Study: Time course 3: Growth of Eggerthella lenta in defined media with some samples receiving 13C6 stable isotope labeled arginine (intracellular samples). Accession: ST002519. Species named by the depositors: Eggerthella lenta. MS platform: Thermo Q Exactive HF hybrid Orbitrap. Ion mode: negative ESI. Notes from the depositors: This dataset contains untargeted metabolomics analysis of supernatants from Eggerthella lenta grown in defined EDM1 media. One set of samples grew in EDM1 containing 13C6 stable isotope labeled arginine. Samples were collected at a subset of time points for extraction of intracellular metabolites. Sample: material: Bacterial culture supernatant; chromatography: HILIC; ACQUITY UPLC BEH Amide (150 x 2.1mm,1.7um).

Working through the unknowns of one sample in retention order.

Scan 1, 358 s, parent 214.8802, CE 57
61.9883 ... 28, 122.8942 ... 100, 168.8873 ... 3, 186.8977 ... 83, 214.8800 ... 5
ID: Likely inorganic or metal-containing ion.

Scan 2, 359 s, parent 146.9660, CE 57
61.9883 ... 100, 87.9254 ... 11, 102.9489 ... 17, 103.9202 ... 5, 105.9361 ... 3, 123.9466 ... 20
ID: Likely inorganic or metal-containing ion. This scan alone may not settle the call.

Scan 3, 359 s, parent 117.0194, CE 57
72.0093 ... 3, 73.0296 ... 100 C3H5O2-, 99.0089 ... 10 C4H3O3-, 99.9259 ... 66, 100.9260 ... 2, 117.0192 ... 17 C4H5O4- precursor
ID: [M-H]- of C4H6O4, probably Succinic acid, O=C(O)CCC(=O)O.
Chance of each structure for C4H6O4 [M-H]-: 75% Succinic acid, O=C(O)CCC(=O)O | 25% not listed

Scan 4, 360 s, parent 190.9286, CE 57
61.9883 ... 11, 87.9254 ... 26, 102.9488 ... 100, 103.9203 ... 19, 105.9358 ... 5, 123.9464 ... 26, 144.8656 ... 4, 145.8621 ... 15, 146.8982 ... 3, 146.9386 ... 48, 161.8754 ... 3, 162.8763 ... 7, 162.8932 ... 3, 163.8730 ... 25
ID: Likely inorganic or metal-containing ion.

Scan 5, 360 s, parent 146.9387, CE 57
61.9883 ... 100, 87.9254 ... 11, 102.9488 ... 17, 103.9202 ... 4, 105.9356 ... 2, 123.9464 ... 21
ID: Likely inorganic or metal-containing ion. The spectrum may be mixed.

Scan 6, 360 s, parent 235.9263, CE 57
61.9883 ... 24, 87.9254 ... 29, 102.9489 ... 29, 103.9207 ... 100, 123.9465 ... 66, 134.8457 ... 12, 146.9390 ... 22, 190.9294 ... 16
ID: Likely inorganic or metal-containing ion.

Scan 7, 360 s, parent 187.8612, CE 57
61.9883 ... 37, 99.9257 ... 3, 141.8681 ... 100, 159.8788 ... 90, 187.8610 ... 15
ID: Likely inorganic or metal-containing ion.

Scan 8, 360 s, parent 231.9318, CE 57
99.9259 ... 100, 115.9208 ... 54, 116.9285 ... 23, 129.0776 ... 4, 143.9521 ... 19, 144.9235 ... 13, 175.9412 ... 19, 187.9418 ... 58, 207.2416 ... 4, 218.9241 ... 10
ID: Likely inorganic or metal-containing ion.

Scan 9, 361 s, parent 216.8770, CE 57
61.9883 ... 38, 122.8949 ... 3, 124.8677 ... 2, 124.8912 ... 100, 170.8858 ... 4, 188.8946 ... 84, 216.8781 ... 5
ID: Likely inorganic or metal-containing ion.

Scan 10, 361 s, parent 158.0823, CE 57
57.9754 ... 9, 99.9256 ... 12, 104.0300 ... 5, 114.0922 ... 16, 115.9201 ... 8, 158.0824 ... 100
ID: Ion C7H12NO3-, likely [M-H]- of C7H13NO3; structure open.

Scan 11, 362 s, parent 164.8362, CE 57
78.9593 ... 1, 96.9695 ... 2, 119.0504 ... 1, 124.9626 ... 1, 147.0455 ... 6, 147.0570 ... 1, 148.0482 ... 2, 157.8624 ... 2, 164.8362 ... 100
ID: Likely inorganic or metal-containing ion. This scan alone may not settle the call.

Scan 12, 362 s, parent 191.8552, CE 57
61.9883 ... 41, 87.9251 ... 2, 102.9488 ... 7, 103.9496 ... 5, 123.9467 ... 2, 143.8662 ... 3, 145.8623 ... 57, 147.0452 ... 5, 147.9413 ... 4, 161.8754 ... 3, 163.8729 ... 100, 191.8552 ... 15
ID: Likely inorganic or metal-containing ion.

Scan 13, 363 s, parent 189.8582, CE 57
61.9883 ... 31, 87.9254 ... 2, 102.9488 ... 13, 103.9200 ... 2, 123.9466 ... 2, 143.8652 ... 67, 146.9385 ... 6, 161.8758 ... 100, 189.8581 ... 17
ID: Likely inorganic or metal-containing ion.

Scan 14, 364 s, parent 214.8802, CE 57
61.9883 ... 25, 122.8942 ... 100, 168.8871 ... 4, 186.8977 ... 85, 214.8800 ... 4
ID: Likely inorganic or metal-containing ion.

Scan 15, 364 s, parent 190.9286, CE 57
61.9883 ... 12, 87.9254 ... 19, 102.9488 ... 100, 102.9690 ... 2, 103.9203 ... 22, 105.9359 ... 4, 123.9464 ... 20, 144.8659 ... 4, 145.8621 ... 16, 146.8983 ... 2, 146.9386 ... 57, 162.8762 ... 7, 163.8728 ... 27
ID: Likely inorganic or metal-containing ion.

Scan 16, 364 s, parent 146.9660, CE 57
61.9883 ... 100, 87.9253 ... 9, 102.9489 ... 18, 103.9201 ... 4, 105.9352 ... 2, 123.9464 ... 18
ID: Likely inorganic or metal-containing ion. This scan alone may not settle the call.

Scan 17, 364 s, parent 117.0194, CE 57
73.0295 ... 100 C3H5O2-, 99.0089 ... 10 C4H3O3-, 99.9258 ... 72, 100.9256 ... 3, 117.0195 ... 20 C4H5O4- precursor
ID: [M-H]- of C4H6O4, probably Succinic acid, O=C(O)CCC(=O)O.
Chance of each structure for C4H6O4 [M-H]-: 75% Succinic acid, O=C(O)CCC(=O)O | 25% not listed

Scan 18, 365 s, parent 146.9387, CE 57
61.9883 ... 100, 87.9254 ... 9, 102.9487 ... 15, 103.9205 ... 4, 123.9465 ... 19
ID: Likely inorganic or metal-containing ion. The spectrum may be mixed.

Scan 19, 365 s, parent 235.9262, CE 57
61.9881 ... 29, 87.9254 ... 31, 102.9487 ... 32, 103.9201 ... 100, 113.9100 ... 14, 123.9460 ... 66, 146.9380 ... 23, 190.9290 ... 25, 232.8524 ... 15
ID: Likely inorganic or metal-containing ion.

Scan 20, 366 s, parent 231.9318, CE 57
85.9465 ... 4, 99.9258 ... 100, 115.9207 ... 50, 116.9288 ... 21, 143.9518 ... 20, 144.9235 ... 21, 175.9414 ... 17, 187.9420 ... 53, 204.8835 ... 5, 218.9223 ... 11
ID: Likely inorganic or metal-containing ion.

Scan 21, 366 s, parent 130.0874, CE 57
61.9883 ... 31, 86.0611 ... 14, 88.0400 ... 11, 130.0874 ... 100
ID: Composition C6H12NO2-; not identified further.

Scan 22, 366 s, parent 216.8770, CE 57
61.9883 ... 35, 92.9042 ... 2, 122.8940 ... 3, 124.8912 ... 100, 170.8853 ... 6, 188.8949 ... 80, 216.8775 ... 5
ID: Likely inorganic or metal-containing ion.

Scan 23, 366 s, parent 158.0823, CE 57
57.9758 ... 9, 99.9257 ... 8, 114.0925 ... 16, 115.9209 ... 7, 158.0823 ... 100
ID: Ion C7H12NO3-, likely [M-H]- of C7H13NO3; structure open.

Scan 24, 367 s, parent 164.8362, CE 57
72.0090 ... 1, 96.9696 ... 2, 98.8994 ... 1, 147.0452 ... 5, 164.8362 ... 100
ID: Likely inorganic or metal-containing ion. This scan alone may not settle the call.

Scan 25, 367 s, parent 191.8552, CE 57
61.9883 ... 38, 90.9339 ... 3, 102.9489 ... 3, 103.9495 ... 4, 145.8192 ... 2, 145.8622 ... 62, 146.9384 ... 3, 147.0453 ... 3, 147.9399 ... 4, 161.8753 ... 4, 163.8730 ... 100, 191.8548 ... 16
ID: Likely inorganic or metal-containing ion.

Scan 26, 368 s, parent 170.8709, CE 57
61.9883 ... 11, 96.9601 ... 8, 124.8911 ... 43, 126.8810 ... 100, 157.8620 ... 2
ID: Likely inorganic or metal-containing ion.

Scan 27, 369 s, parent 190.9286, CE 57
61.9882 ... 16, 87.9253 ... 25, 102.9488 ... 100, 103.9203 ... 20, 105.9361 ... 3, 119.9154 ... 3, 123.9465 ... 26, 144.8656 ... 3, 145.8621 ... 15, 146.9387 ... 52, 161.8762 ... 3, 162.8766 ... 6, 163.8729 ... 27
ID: Likely inorganic or metal-containing ion.

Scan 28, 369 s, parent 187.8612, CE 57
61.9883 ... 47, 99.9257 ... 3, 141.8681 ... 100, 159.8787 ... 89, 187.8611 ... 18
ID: Likely inorganic or metal-containing ion.

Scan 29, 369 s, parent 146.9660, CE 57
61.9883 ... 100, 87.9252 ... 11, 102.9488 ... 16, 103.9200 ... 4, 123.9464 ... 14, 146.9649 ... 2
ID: Likely inorganic or metal-containing ion. This scan alone may not settle the call.
